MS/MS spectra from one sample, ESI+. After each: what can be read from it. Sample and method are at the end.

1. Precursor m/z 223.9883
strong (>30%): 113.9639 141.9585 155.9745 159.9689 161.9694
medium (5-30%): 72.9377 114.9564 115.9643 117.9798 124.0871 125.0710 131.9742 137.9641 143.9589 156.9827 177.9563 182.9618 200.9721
Likely inorganic or metal-containing ion. Confidence 0.80. Observed at 6.3 min.

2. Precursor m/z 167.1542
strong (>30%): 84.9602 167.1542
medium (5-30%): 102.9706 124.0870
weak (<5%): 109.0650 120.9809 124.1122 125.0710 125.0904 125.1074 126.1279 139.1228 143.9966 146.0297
Tentative composition C10H19N2+. The call may need more than this one scan. Observed at 6.3 min.

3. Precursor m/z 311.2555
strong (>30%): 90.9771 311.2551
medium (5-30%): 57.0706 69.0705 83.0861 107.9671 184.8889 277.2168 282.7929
Ion formula C17H36NaO3+; adduct and structure open. Another ion of the same compound would help confirm this. Observed at 6.4 min.

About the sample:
Instrument: Q Exactive
Study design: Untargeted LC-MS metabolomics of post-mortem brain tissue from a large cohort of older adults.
Run type: blank
Project: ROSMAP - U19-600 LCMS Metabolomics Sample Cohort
